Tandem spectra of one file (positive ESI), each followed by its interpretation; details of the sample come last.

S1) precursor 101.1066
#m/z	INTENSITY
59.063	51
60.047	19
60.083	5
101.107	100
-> Ion C5H13N2+, likely [M+H]+ of C5H12N2; structure open. Elutes at 1.8 min.

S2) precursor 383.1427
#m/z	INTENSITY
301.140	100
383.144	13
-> Best ion formula, uncertain: C20H24NaO6+. Confidence 0.67. Elutes at 0.5 min.
Peak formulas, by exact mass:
  m/z 301.140 C16H22NaO4+ (loss of C4H2O2)
  m/z 383.144 C20H24NaO6+ precursor

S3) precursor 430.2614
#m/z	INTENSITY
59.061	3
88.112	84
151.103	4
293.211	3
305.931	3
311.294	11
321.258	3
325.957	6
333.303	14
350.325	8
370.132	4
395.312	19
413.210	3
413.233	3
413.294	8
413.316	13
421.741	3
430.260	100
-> Tentative formulas, best first: C22H40NO5S+, score 0.24. Fragments with one fitting formula: 88.112 C5H14N+. Elutes at 1.0 min.

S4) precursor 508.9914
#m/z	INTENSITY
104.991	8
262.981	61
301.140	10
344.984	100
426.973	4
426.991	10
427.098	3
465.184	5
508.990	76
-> Reads as inorganic or metal-containing ion. Confidence 0.80. Elutes at 0.4 min.

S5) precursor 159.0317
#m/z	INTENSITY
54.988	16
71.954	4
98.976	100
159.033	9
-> Reads as inorganic or metal-containing ion. Confidence 0.80. Elutes at 1.0 min.

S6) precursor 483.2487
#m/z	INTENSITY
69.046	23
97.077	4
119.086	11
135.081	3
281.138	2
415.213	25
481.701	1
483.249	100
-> Fragments with one fitting formula: 135.081 C9H11O+, 119.086 C9H11+, 97.077 C5H9N2+. Elutes at 0.6 min.

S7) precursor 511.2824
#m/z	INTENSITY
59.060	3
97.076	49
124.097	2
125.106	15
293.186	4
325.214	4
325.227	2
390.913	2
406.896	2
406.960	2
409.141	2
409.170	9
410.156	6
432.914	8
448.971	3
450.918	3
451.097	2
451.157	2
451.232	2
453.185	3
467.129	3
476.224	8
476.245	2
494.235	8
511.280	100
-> Fragments with one fitting formula: 97.076 C5H9N2+, 59.060 C2H7N2+. Elutes at 0.6 min.

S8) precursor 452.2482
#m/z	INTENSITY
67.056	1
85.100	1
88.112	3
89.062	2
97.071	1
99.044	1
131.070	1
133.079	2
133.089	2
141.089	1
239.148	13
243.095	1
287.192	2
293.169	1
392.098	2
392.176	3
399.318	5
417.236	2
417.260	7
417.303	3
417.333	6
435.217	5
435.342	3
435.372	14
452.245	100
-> Fragments with one fitting formula: 131.070 C6H11O3+, 88.112 C5H14N+, 85.100 C6H13+. Elutes at 0.5 min.

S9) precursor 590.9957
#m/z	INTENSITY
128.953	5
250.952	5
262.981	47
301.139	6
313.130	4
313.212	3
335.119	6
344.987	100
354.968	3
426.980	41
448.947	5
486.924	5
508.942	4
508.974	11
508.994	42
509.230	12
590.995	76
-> Reads as inorganic or metal-containing ion. Confidence 0.80. Elutes at 0.4 min.

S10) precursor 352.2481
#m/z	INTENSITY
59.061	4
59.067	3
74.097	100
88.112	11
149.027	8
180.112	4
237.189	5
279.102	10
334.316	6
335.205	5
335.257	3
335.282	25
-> Fragments with one fitting formula: 88.112 C5H14N+, 74.097 C4H12N+. Elutes at 1.3 min.

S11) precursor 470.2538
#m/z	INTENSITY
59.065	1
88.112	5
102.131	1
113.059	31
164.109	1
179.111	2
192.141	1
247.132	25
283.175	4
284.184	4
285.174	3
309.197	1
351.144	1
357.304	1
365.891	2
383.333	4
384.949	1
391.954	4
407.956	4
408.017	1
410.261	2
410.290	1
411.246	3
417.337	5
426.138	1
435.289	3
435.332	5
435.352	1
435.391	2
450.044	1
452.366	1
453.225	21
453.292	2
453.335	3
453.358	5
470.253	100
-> Best ion formula, uncertain: C27H36NO6+. Confidence 0.76. Elutes at 1.7 min.
Peak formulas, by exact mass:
  m/z 88.112 C5H14N+
  m/z 113.059 C6H9O2+
  m/z 247.132 C15H19O3+
  m/z 284.184 C15H26NO4+ (loss of C12H10O2)
  m/z 453.225 C27H33O6+ (loss of NH3)
  m/z 470.253 C27H36NO6+ precursor
Candidates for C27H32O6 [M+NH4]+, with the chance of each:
  0.22 C=C(C)C(=O)OCCOc1ccc(C(C)(C)c2ccc(OCCOC(=O)C(=C)C)cc2)cc1
  0.04 C=CC(=O)OCCCOc1ccc(C(C)(C)c2ccc(OCCCOC(=O)C=C)cc2)cc1
  0.74 something else

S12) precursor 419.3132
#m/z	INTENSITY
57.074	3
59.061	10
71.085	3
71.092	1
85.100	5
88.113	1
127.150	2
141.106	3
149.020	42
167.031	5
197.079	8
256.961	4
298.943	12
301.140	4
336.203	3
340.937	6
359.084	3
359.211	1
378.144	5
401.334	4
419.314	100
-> Best ion formula, uncertain: C24H44NaO4+. Elutes at 1.8 min.

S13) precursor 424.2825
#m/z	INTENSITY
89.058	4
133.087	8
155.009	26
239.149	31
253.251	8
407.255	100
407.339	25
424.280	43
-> Tentative formulas, best first: C20H43NO6P+, score 0.69; C25H39NNaO3+, score 0.10. Under C20H43NO6P+: main product ions: 407.255 C20H40O6P+, 253.251 C17H33O+, 155.009 C3H8O5P+. Mass differences fit NH3 to 407.255. Elutes at 1.8 min.

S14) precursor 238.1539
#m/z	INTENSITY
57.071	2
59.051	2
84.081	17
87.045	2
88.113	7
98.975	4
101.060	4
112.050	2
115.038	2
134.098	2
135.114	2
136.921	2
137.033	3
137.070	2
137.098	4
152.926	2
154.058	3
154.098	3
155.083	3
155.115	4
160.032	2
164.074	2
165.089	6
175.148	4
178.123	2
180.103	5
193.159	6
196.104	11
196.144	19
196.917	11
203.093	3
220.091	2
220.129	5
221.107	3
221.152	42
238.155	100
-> Fragments with one fitting formula: 112.050 C4H6N3O+, 101.060 C5H9O2+, 84.081 C5H10N+. Possible markers: 84.081 (lysine or pipecolate immonium). Elutes at 1.8 min.

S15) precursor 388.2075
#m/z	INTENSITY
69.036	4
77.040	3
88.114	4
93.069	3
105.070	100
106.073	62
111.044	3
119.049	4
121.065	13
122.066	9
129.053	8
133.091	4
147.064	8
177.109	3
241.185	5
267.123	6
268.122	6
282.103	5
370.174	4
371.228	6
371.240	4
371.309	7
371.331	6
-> Tentative formulas, best first: C17H30N3O7+, score 0.12. Fragments with one fitting formula: 121.065 C8H9O+, 105.070 C8H9+. Elutes at 0.5 min.

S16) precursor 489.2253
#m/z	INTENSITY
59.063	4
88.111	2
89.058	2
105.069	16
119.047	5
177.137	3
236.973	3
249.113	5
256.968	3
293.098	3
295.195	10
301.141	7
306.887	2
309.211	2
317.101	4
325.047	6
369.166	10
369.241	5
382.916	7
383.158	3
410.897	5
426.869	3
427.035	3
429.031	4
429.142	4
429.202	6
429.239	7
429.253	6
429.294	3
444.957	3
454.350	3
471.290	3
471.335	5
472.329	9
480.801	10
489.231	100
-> Mass differences fit C2H4O2 to 429.202. Fragments with one fitting formula: 105.069 C8H9+, 88.111 C5H14N+. Elutes at 1.4 min.

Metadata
Run details: run type: standard; material: lipid standards; method: QTOF positive mode
Title: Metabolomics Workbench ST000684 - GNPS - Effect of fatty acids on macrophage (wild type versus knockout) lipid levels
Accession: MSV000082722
